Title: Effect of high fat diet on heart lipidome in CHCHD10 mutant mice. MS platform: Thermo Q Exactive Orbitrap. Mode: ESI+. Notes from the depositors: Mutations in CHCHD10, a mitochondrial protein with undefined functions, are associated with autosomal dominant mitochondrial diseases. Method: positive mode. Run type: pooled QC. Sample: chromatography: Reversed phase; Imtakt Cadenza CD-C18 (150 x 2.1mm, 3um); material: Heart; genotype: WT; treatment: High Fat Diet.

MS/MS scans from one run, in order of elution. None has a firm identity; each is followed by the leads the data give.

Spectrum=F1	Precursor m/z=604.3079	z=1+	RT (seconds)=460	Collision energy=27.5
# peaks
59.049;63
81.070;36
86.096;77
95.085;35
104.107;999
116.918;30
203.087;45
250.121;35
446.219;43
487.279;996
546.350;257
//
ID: Low-mass fragments fit 104.107 C5H14NO+, 86.096 C5H12N+, 59.049 C3H7O+. Possible markers: 104.107 (choline).

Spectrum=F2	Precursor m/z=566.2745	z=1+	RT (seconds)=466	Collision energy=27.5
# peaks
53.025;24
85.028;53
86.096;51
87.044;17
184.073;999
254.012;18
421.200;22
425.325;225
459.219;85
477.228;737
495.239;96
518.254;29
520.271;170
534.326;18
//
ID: Losses from the precursor: CH2O2 to 520.271. Low-mass fragments fit 86.096 C5H12N+, 85.028 C4H5O2+.

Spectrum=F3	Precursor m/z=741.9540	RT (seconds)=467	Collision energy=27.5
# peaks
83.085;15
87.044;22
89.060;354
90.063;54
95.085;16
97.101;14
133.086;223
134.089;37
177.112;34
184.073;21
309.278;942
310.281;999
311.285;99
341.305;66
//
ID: Low-mass fragments fit 133.086 C6H13O3+, 89.060 C4H9O2+. Possible markers: 133.086 (polyethylene glycol unit), 89.060 (polyethylene glycol unit). The spectrum may be mixed.

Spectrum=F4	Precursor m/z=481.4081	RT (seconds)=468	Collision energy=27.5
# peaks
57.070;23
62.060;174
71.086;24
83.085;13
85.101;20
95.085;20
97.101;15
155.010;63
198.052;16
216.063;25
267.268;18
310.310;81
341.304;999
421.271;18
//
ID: Ion formula C29H54NO4+; adduct and structure open. Class: Fatty Acyls. The selected precursor is its M+1 isotope peak. Confidence 0.91.

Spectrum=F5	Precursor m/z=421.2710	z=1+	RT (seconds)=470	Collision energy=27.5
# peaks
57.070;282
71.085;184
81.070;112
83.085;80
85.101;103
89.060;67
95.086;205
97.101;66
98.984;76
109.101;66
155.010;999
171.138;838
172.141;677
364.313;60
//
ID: Low-mass fragments fit 171.138 C10H19O2+, 109.101 C8H13+, 97.101 C7H13+, 95.086 C7H11+, 89.060 C4H9O2+, 85.101 C6H13+, 83.085 C6H11+, 81.070 C6H9+, 71.085 C5H11+, 57.070 C4H9+.

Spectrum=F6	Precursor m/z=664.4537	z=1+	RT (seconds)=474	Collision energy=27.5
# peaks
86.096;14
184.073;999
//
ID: C34H67NO9P+; most likely C34H66NO9P as [M+H]+. No structure assigned. Class: Glycerophospholipids. Confidence 0.84.

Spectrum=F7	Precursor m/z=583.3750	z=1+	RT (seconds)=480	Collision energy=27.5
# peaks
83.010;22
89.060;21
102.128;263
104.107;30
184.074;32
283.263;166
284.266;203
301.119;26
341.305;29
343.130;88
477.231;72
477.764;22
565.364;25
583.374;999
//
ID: Low-mass fragments fit 104.107 C5H14NO+, 102.128 C6H16N+, 89.060 C4H9O2+.

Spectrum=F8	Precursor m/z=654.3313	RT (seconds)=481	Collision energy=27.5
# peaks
83.085;10
89.060;199
90.063;11
133.086;122
134.089;33
177.112;11
309.278;768 = C20H37O2+
310.282;999
311.285;250
393.084;27
525.180;26
556.403;24
581.243;47 = C29H43O8P2+
637.304;275 = C33H51O8P2+
//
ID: Ion formula probably C33H54NO8P2+. This spectrum alone may not be enough to confirm it. Confidence 0.50. The spectrum may be mixed.
Ranked candidates for C33H50O8P2 [M+NH4]+: CC(C)(C)c1ccc(OP2(=O)OCC3(CO2)COP(=O)(Oc2ccc(C(C)(C)C)cc2C(C)(C)C)OC3)c(C(C)(C)C)c1, p=25%; other, p=75%

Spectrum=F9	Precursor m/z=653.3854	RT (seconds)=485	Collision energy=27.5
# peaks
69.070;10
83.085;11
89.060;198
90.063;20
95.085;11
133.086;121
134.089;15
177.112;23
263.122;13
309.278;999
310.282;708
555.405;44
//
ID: Low-mass fragments fit 133.086 C6H13O3+, 89.060 C4H9O2+. Possible markers: 89.060 (polyethylene glycol unit). The spectrum may be mixed.

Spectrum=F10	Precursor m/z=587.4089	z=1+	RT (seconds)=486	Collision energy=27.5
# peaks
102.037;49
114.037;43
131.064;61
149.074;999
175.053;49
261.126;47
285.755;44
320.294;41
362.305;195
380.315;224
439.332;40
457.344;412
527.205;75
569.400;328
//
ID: Losses from the precursor: H2O to 569.400. Formula candidates: C31H59N2O6S+ (score 0.13, explains 77%).

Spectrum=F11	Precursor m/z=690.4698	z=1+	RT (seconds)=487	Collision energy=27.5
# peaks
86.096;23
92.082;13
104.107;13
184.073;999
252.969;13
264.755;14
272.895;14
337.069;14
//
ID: Tentatively the lipid PS 30:0 (C36H70NO10P, [M+H-H2O]+). Confidence 0.54.

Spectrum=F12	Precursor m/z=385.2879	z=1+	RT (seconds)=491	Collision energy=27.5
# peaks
57.070;41 = C4H9+
69.070;54 = C5H9+
83.085;120 = C6H11+
97.101;134 = C7H13+
109.101;45 = C8H13+
121.101;49 = C9H13+
132.048;107 = C5H10NOS+
135.117;52 = C10H15+
149.074;163 = C5H13N2OS+
237.221;999 = C16H29O+
237.244;50
308.258;980 = C19H34NO2+
324.326;51
385.287;143 = C21H41N2O2S+ (precursor)
//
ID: Ion formula probably C21H41N2O2S+. Another ion of the same compound would help confirm this. Confidence 0.81.

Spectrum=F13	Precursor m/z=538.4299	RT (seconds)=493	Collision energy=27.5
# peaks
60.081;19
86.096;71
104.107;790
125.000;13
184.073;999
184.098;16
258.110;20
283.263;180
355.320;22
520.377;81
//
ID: Low-mass fragments fit 104.107 C5H14NO+, 86.096 C5H12N+. Possible markers: 104.107 (choline). The spectrum may be mixed.

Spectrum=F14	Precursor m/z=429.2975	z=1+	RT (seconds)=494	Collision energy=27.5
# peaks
85.028;534 = C4H5O2+
152.084;80
181.984;104
218.150;94
429.298;999 = C22H46KO5+ (precursor)
//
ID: C22H46KO5+; most likely C22H46O5 as [M+K]+. No structure assigned. Another ion of the same compound would help confirm this. Confidence 0.71.

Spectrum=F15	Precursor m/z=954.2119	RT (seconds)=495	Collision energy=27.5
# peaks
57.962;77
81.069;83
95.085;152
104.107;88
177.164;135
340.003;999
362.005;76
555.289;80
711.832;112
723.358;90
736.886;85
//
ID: Low-mass fragments fit 104.107 C5H14NO+, 95.085 C7H11+, 81.069 C6H9+.

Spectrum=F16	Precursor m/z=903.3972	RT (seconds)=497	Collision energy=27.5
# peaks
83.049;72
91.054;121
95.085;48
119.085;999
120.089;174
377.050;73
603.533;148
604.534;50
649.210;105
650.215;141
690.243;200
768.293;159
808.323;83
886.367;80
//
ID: Low-mass fragments fit 119.085 C9H11+, 91.054 C7H7+, 83.049 C5H7O+.

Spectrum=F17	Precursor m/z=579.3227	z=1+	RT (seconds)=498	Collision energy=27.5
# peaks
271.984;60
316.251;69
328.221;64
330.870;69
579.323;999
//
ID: Ion formula probably C29H52KN2O5S+. Another ion of the same compound would help confirm this.

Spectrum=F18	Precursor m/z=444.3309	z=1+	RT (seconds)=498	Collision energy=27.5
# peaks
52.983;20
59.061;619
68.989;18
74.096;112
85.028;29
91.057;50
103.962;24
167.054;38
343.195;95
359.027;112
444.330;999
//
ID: Low-mass fragments fit 74.096 C4H12N+, 59.061 C2H7N2+.

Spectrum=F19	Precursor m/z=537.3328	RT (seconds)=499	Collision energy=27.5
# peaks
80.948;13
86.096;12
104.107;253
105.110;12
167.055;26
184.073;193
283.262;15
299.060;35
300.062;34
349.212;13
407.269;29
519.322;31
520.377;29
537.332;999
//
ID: Losses from the precursor: H2O to 519.322. Low-mass fragments fit 104.107 C5H14NO+. Possible markers: 104.107 (choline).

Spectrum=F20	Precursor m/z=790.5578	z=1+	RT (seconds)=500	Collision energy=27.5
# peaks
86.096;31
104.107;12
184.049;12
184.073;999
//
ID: Likely the lipid PC 34:2;O2 (C42H80NO10P, [M+H]+). Confidence 0.81.

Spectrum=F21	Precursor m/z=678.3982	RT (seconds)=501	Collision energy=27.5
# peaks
86.096;29
125.000;10
184.073;999
261.126;53 = C19H17O+
262.130;23
580.421;79 = C33H58NO7+
//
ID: Ion formula probably C33H61NO11P+. The spectrum may be mixed.

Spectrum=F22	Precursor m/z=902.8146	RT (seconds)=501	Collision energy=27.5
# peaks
83.049;60 = C5H7O+
91.054;125 = C7H7+
119.085;999 = C9H11+
120.089;54
377.055;57
571.162;96
649.209;183
650.216;54
689.241;216
690.245;59
729.273;46
767.288;141
807.319;112
885.365;78
//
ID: Ion formula probably C57H108NO6+. Confidence 0.83. The spectrum may be mixed.

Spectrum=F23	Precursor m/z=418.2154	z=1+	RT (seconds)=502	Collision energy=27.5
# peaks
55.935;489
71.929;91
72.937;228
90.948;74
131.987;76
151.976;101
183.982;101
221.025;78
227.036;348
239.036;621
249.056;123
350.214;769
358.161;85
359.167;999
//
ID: Formula candidates: C22H32N3O3S+ (score 0.49, explains 63%).

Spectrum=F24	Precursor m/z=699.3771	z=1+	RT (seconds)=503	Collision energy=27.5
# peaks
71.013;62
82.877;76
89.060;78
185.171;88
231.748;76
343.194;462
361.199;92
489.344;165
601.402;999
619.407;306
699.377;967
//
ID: Losses from the precursor: H3PO4 to 601.402. Low-mass fragments fit 89.060 C4H9O2+, 71.013 C3H3O2+.

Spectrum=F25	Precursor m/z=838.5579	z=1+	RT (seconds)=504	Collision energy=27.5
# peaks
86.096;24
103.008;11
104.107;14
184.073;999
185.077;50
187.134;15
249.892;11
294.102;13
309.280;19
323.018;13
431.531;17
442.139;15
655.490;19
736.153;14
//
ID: Ion formula probably C44H82NNaO10P+. Another ion of the same compound would help confirm this. Confidence 0.77.

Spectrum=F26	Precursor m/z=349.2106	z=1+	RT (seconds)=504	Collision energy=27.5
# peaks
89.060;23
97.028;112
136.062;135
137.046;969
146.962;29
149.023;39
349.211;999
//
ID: Low-mass fragments fit 137.046 C5H5N4O+, 136.062 C5H6N5+, 97.028 C5H5O2+.

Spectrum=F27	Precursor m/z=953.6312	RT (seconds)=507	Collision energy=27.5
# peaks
100.889;13
145.998;67 = C2H6NNaO3P+
169.195;16
176.992;101 = C3H7NaO5P+
191.048;15
195.003;20
427.257;86
445.268;999
488.310;274 = C23H48NNaO6P+
565.072;16
851.913;17
864.811;18
//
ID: Tentatively the lipid LPE O-18:1 (C23H48NO6P, [2M+Na]+). Another ion of the same compound would help confirm this. Confidence 0.63.

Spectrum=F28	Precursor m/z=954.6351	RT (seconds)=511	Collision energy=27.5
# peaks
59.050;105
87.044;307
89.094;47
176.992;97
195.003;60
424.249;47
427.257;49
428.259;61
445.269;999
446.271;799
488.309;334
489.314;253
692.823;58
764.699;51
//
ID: Low-mass fragments fit 87.044 C4H7O2+, 59.050 C3H7O+.

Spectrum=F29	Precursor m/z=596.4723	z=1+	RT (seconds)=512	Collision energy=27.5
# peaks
89.060;90
133.086;73
167.979;17
297.243;19
297.278;999 = C19H37O2+
297.312;20
450.242;53
511.295;52
//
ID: C31H66NO9+; most likely C31H62O9 as [M+NH4]+. No structure assigned. Class: Fatty Acyls. Confidence 0.89.
Ranked candidates for C31H62O9 [M+NH4]+: CCCCCCCCCCCCCCCCC(=O)OCCOCCOCCOCCOCCOCCOCCO (in silico), p=20%; other, p=80%
